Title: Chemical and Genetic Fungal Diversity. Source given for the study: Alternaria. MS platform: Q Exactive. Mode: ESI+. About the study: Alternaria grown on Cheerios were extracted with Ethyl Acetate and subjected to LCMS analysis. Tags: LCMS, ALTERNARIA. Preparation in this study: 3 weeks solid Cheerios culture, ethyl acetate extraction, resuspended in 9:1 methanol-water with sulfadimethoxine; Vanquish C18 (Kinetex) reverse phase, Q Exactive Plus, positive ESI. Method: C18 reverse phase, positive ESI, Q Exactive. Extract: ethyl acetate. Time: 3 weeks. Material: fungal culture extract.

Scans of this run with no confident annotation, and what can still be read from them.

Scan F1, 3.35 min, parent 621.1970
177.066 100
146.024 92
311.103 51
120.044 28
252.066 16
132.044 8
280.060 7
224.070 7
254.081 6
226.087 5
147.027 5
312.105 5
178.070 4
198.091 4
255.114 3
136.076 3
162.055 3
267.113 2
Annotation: Ion formula probably C34H29N4O8+.
Peak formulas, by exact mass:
- 120.044 C7H6NO+
- 132.044 C8H6NO+
- 177.066 C9H9N2O2+
- 224.070 C14H10NO2+
- 226.087 C14H12NO2+
- 252.066 C15H10NO3+
- 254.081 C15H12NO3+
- 280.060 C16H10NO4+
- 311.103 C17H15N2O4+

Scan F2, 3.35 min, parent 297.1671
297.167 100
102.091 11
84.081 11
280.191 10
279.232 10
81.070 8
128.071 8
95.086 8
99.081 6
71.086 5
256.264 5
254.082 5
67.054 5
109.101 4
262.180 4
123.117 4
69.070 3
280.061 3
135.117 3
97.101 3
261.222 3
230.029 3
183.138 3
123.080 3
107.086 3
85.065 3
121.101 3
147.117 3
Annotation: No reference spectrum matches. No confident formula. Fragments with one fitting formula: 147.117 C11H15+, 135.117 C10H15+, 123.117 C9H15+, 121.101 C9H13+, 109.101 C8H13+, 107.086 C8H11+, 102.091 C5H12NO+, 99.081 C6H11O+, 97.101 C7H13+, 95.086 C7H11+, 85.065 C5H9O+, 84.081 C5H10N+, 81.070 C6H9+, 71.086 C5H11+, 69.070 C5H9+, 67.054 C5H7+.

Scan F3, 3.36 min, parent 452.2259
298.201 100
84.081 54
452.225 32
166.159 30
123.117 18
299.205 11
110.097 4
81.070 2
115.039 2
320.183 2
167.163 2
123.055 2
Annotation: [M+Na]+ of C21H35NO8; best candidate, uncertain: COC(=O)CCC(=O)OCCN1C(C)(C)CC(OC(=O)CCC(=O)OC)CC1(C)C.
Possible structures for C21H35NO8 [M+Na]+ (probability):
- COC(=O)CCC(=O)OCCN1C(C)(C)CC(OC(=O)CCC(=O)OC)CC1(C)C (0.52)
- something else (0.48)
Peak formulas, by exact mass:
- 84.081 C5H10N+
- 110.097 C7H12N+
- 123.117 C9H15+
- 166.159 C11H20N+
- 298.201 C16H28NO4+
- 452.225 precursor

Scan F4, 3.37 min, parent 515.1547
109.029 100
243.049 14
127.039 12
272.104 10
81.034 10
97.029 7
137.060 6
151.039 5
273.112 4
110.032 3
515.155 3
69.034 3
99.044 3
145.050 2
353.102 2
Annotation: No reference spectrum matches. No confident formula. Fragments with one fitting formula: 137.060 C8H9O2+, 127.039 C6H7O3+, 109.029 C6H5O2+, 97.029 C5H5O2+, 81.034 C5H5O+.

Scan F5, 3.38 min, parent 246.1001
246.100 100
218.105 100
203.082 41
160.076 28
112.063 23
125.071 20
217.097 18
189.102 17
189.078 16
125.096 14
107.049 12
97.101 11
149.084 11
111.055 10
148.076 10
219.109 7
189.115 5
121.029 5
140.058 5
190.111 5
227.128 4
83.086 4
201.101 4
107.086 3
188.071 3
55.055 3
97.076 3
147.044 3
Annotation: Likely metal adduct ion.

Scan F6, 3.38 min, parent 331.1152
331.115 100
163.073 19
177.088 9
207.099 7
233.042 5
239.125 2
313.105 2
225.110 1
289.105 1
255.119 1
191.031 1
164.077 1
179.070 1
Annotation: Likely formula C16H20O6 ([M+Na]+, ion C16H20NaO6+).
Possible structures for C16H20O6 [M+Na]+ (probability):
- 11-Hydroxycurvularin, CC1CCCC(O)CC(=O)c2c(O)cc(O)cc2CC(=O)O1 (0.19)
- Curvulone C, CC1CCCC(CC(=O)c2c(O)cc(O)cc2CC(=O)O)O1 (0.03)
- something else (0.78)
Peak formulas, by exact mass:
- 163.073 C8H12NaO2+
- 177.088 C9H14NaO2+
- 207.099 C10H16NaO3+
- 233.042 C10H10NaO5+
- 289.105 C14H18NaO5+
- 313.105 C16H18NaO5+
- 331.115 precursor

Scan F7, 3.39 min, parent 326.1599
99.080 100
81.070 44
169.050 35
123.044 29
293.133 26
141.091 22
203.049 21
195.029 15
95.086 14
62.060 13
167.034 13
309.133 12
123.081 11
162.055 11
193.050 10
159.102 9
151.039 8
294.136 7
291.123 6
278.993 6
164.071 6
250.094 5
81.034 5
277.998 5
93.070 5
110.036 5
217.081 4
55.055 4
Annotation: Likely 11-Hydroxycurvularin, CC1CCCC(O)CC(=O)c2c(O)cc(O)cc2CC(=O)O1 or a close isomer (C16H20O6, [M+NH4]+).
Possible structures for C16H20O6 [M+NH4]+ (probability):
- 11-Hydroxycurvularin, CC1CCCC(O)CC(=O)c2c(O)cc(O)cc2CC(=O)O1 (0.50)
- Sumalactone A, CC(O)CC1CCCC(=O)c2c(O)cc(O)cc2CC(=O)O1 (0.04)
- Curvulone C, CC1CCCC(CC(=O)c2c(O)cc(O)cc2CC(=O)O)O1 (0.03)
- something else (0.43)
Peak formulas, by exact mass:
- 55.055 C4H7+
- 81.034 C5H5O+
- 81.070 C6H9+
- 93.070 C7H9+
- 95.086 C7H11+
- 99.080 C6H11O+
- 123.044 C7H7O2+
- 123.081 C8H11O+
- 141.091 C8H13O2+
- 151.039 C8H7O3+
- 159.102 C8H15O3+
- 162.055 C9H8NO2+
- 164.071 C9H10NO2+
- 167.034 C8H7O4+
- 169.050 C8H9O4+
- 193.050 C10H9O4+
- 195.029 C9H7O5+
- 291.123 C16H19O5+
- 309.133 C16H21O6+

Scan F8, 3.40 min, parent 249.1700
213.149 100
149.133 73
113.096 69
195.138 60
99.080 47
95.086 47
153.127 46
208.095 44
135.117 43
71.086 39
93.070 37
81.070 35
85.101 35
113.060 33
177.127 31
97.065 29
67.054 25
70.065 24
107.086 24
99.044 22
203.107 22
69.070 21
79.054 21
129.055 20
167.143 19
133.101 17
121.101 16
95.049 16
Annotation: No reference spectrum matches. No confident formula. Precursor loses 2 H2O to 213.149, 3 H2O to 195.138. Fragments with one fitting formula: 113.096 C7H13O+, 99.080 C6H11O+, 85.101 C6H13+, 71.086 C5H11+, 70.065 C4H8N+, 69.070 C5H9+.

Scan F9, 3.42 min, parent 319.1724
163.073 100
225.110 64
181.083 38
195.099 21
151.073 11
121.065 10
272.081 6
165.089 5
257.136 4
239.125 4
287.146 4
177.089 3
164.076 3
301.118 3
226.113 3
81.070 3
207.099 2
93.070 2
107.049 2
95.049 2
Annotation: Tentatively COCN(CO)c1nc(NCO)nc(N(COC)COC)n1 or a related isomer (C11H22N6O5, [M+H]+).
Possible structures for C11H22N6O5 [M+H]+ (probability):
- COCN(CO)c1nc(NCO)nc(N(COC)COC)n1 (0.30)
- COCNc1nc(N(CO)COC)nc(N(CO)COC)n1 (0.24)
- something else (0.46)
Peak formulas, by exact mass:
- 163.073 C6H7N6+
- 165.089 C6H9N6+
- 225.110 C8H13N6O2+
- 239.125 C9H15N6O2+
- 257.136 C9H17N6O3+

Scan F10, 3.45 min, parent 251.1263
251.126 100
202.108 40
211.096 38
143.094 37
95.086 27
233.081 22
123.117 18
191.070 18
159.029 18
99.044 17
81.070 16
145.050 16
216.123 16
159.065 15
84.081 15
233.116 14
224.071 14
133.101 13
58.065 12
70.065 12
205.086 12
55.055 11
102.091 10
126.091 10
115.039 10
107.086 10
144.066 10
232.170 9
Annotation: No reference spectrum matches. No confident formula. Precursor loses H2O to 233.116, C2H6O to 205.086. Fragments with one fitting formula: 159.065 C7H11O4+, 145.050 C6H9O4+, 133.101 C10H13+, 126.091 C7H12NO+, 123.117 C9H15+, 115.039 C5H7O3+, 107.086 C8H11+, 102.091 C5H12NO+, 99.044 C5H7O2+, 95.086 C7H11+, 84.081 C5H10N+, 81.070 C6H9+, 70.065 C4H8N+, 58.065 C3H8N+, 55.055 C4H7+.

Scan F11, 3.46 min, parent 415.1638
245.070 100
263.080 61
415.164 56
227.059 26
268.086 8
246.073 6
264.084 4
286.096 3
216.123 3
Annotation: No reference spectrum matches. No confident formula.

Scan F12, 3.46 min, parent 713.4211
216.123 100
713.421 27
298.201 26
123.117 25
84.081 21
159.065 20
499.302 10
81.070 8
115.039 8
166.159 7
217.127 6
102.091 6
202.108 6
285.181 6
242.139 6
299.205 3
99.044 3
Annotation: Ion formula probably C36H61N2O12+.
Peak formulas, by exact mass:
- 81.070 C6H9+
- 84.081 C5H10N+
- 102.091 C5H12NO+
- 115.039 C5H7O3+
- 123.117 C9H15+
- 159.065 C7H11O4+
- 166.159 C11H20N+
- 202.108 C9H16NO4+
- 216.123 C10H18NO4+
- 242.139 C12H20NO4+
- 285.181 C14H25N2O4+
- 298.201 C16H28NO4+
- 499.302 C25H43N2O8+
- 713.421 precursor

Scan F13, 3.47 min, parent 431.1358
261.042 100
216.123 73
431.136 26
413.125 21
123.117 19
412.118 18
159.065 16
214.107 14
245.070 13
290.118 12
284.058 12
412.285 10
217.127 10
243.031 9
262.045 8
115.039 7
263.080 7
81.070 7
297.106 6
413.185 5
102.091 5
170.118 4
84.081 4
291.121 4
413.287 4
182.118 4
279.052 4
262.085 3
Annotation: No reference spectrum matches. No confident formula. Precursor loses H2O to 413.125, C2H8NO4P to 290.118. Fragments with one fitting formula: 159.065 C7H11O4+, 123.117 C9H15+, 115.039 C5H7O3+, 102.091 C5H12NO+, 81.070 C6H9+.

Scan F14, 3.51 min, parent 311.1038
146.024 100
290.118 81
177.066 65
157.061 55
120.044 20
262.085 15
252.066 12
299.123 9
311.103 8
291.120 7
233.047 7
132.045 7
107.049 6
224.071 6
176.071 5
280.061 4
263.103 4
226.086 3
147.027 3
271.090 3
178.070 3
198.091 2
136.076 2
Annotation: Ion formula probably C17H15N2O4+. A better scan would help confirm this.
Possible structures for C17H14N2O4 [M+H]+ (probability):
- Cyclopenol, CN1C(=O)c2ccccc2N=C(O)C12OC2c1cccc(O)c1 (0.27)
- something else (0.73)
Peak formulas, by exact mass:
- 107.049 C7H7O+
- 120.044 C7H6NO+
- 132.045 C8H6NO+
- 157.061 C6H9N2O3+
- 176.071 C10H10NO2+
- 177.066 C9H9N2O2+
- 224.071 C14H10NO2+
- 252.066 C15H10NO3+
- 280.061 C16H10NO4+
- 311.103 precursor

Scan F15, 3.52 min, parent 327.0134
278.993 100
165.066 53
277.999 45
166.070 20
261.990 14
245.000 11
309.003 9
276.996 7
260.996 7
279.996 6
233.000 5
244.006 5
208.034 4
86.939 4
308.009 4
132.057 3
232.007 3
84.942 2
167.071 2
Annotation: Likely metal adduct ion.

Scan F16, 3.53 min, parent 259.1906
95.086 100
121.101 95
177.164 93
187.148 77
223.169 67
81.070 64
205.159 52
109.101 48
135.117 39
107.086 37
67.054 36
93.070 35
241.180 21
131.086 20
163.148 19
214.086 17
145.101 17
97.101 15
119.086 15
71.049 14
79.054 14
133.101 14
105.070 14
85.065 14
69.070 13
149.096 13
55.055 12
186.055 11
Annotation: Likely formula C14H26O4 ([M+H]+, ion C14H27O4+).
Peak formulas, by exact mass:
- 55.055 C4H7+
- 67.054 C5H7+
- 69.070 C5H9+
- 71.049 C4H7O+
- 79.054 C6H7+
- 81.070 C6H9+
- 85.065 C5H9O+
- 93.070 C7H9+
- 95.086 C7H11+
- 97.101 C7H13+
- 105.070 C8H9+
- 107.086 C8H11+
- 109.101 C8H13+
- 119.086 C9H11+
- 121.101 C9H13+
- 131.086 C10H11+
- 133.101 C10H13+
- 135.117 C10H15+
- 145.101 C11H13+
- 163.148 C12H19+
- 177.164 C13H21+
- 187.148 C14H19+
- 205.159 C14H21O+
- 223.169 C14H23O2+
- 241.180 C14H25O3+

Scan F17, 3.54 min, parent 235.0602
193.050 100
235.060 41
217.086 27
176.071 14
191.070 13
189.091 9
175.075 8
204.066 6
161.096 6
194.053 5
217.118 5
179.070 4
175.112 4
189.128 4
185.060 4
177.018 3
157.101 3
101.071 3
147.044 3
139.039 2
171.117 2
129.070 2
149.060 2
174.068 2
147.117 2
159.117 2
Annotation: Ion formula probably C12H11O5+.
Peak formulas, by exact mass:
- 179.070 C10H11O3+
- 191.070 C11H11O3+
- 193.050 C10H9O4+
- 235.060 precursor

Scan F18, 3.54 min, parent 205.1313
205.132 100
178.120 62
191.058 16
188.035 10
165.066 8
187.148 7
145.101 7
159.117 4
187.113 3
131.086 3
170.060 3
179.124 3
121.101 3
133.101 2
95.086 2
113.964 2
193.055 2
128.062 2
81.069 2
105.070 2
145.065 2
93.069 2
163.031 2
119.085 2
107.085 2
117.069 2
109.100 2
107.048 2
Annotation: Ion formula probably C10H18N2NaO+. A better scan would help confirm this.
Peak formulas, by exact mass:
- 121.101 C9H13+
- 131.086 C10H11+
- 178.120 C9H17NNaO+
- 205.132 precursor

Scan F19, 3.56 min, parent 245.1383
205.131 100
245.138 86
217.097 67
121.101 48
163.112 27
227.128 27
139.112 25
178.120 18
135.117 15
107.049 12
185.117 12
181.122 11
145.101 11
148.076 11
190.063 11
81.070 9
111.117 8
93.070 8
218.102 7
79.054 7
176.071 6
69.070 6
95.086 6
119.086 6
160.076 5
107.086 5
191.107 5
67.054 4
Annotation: Likely formula C12H20O5 ([M+H]+, ion C12H21O5+).
Peak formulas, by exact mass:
- 67.054 C5H7+
- 69.070 C5H9+
- 79.054 C6H7+
- 81.070 C6H9+
- 93.070 C7H9+
- 95.086 C7H11+
- 107.049 C7H7O+
- 107.086 C8H11+
- 111.117 C8H15+
- 119.086 C9H11+
- 121.101 C9H13+
- 135.117 C10H15+
- 139.112 C9H15O+
- 145.101 C11H13+
- 163.112 C11H15O+
- 181.122 C11H17O2+
- 185.117 C10H17O3+
- 191.107 C12H15O2+
- 227.128 C12H19O4+
- 245.138 precursor
